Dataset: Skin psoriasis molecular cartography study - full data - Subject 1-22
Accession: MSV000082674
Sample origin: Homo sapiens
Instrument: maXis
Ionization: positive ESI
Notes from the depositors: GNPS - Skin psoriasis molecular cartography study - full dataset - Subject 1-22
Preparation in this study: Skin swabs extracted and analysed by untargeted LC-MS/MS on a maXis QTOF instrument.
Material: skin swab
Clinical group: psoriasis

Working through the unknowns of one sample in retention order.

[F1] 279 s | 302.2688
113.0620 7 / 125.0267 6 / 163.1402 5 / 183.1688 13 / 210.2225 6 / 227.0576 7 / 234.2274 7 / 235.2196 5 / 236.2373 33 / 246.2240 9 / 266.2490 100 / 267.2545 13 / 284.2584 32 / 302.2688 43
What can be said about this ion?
Composition C17H36NO3+; not identified further. A better scan would help confirm this. Estimated probability 0.90.
Candidates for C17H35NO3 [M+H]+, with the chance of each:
- 2-dodecyl-5-(hydroxymethyl)pyrrolidine-3,4-diol, CCCCCCCCCCCCC1NC(CO)C(O)C1O 12%
- 2-(hydroxymethyl)-6-undecylpiperidine-3,4-diol, CCCCCCCCCCCC1CC(O)C(O)C(CO)N1 7%
- 2-(1-hydroxytridecyl)pyrrolidine-3,4-diol, CCCCCCCCCCCCC(O)C1NCC(O)C1O 6%
- something else 75%
Peaks:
- 210.2225: C14H28N+
- 236.2373: C16H30N+
- 266.2490: C17H32NO+
- 284.2584: C17H34NO2+
- 302.2688: C17H36NO3+ (precursor)

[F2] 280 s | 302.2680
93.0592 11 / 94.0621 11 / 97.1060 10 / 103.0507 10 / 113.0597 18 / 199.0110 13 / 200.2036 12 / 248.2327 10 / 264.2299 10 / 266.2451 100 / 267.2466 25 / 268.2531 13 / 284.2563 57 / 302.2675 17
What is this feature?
Tentative composition C17H36NO3+. A better scan would help confirm this.

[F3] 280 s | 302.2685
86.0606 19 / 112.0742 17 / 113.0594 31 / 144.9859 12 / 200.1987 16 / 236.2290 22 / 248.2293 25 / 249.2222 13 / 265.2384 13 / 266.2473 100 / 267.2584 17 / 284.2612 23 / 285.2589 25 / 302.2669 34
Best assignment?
Tentative composition C17H36NO3+. Estimated probability 0.82.
Candidates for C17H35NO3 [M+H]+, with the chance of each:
- 2-(hydroxymethyl)-6-undecylpiperidine-3,4-diol, CCCCCCCCCCCC1CC(O)C(O)C(CO)N1 9%
- 2-(1-hydroxytridecyl)pyrrolidine-3,4-diol, CCCCCCCCCCCCC(O)C1NCC(O)C1O 4%
- 2-dodecyl-5-(hydroxymethyl)pyrrolidine-3,4-diol, CCCCCCCCCCCCC1NC(CO)C(O)C1O 4%
- something else 83%
Peaks:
- 86.0606: C4H8NO+
- 113.0594: C6H9O2+
- 249.2222: C17H29O+
- 266.2473: C17H32NO+
- 302.2669: C17H36NO3+ (precursor)

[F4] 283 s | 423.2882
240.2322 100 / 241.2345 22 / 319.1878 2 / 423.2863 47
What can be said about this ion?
[M+H]+ of C20H42N2O5S; probably CCCCCCCCCCCC(=O)NCCC[N+](C)(C)CC(O)CS(=O)(=O)[O-] or a near isomer. Likely class: Fatty Acyls. Estimated probability 0.77.
Candidates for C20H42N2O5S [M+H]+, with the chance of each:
- CCCCCCCCCCCC(=O)NCCC[N+](C)(C)CC(O)CS(=O)(=O)[O-] 77%
- something else 23%
Peaks:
- 240.2322: C15H30NO+
- 423.2863: C20H43N2O5S+ (precursor)

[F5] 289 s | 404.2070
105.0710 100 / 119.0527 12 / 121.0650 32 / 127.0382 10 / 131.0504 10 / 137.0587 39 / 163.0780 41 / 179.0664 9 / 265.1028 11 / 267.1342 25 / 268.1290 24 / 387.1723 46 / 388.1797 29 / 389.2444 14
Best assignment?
Tentative composition C22H30NO6+. A better scan would help confirm this. Estimated probability 0.79.
Candidates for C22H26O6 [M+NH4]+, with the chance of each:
- Cc1ccc(C2OC3COC(c4ccc(C)cc4)OC3C(C(O)CO)O2)cc1 11%
- something else 89%
Peaks:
- 105.0710: C8H9+
- 121.0650: C8H9O+
- 127.0382: C6H7O3+
- 137.0587: C8H9O2+
- 268.1290: C14H20O5+•

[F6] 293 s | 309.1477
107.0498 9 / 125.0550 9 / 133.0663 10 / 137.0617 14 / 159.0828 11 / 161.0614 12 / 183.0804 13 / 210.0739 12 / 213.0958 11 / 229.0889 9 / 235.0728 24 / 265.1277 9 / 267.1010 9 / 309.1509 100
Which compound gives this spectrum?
Tentative composition C20H21O3+.

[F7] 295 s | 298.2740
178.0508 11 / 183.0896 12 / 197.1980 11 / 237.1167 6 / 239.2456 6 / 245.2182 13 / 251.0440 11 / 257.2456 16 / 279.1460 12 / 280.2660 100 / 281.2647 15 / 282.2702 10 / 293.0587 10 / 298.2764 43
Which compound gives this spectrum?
Composition C18H36NO2+; not identified further.

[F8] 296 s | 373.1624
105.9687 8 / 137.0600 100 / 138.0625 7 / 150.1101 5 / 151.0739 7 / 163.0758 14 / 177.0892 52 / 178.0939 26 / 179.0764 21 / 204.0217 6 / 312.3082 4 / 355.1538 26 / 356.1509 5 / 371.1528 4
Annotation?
Tentative composition C21H25O6+. This ion alone may not settle the call. Estimated probability 0.56.
Peaks:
- 137.0600: C8H9O2+
- 163.0758: C10H11O2+
- 355.1538: C21H23O5+

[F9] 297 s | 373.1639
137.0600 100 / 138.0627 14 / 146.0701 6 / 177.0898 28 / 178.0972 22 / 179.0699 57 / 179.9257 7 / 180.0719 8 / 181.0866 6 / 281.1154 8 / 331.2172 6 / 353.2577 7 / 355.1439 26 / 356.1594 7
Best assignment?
[M+H]+ of C21H24O6; a weak lead is Tetrahydrocurcumin, COc1cc(CCC(=O)CC(=O)CCc2ccc(O)c(OC)c2)ccc1O or something close to it. This ion alone may not settle the call. Estimated probability 0.52.
Peaks:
- 137.0600: C8H9O2+
- 177.0898: C11H13O2+
- 179.0699: C10H11O3+
- 181.0866: C10H13O3+
- 281.1154: C18H17O3+

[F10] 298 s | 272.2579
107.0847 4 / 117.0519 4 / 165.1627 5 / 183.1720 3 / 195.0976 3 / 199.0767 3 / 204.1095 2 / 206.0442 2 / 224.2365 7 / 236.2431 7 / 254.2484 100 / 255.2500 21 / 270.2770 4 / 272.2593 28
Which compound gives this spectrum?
Likely formula C16H33NO2 ([M+H]+, ion C16H34NO2+). A better scan would help confirm this. Estimated probability 0.92.
Peaks:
- 224.2365: C15H30N+
- 254.2484: C16H32NO+
- 272.2593: C16H34NO2+ (precursor)

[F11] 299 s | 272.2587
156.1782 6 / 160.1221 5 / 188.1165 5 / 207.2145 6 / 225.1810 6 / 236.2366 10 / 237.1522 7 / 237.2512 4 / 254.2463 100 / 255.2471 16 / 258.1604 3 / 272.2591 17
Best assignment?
Composition C16H34NO2+; not identified further. A better scan would help confirm this. Estimated probability 0.96.
Candidates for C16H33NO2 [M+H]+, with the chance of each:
- 3-dehydrohexadecasphinganine, CCCCCCCCCCCCCC(=O)C(N)CO 18%
- N-decyl-5-hydroxyhexanamide, CCCCCCCCCCNC(=O)CCCC(C)O 8%
- something else 74%
Peaks:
- 236.2366: C16H30N+
- 254.2463: C16H32NO+
- 272.2591: C16H34NO2+ (precursor)

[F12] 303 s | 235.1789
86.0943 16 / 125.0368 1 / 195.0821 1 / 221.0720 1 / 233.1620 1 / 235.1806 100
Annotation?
Tentative composition C14H23N2O+.

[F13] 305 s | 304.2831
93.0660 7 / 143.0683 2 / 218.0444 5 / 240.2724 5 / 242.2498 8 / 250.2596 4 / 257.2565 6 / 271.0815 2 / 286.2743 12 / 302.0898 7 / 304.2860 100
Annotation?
Tentative composition C17H38NO3+.

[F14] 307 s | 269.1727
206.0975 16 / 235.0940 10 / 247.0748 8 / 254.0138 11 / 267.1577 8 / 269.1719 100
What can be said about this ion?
Composition C13H26NaO4+; not identified further. This ion alone may not settle the call.

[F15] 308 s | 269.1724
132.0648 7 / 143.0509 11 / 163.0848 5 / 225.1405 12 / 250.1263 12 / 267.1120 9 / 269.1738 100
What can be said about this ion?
Composition C13H26NaO4+; not identified further. This ion alone may not settle the call.
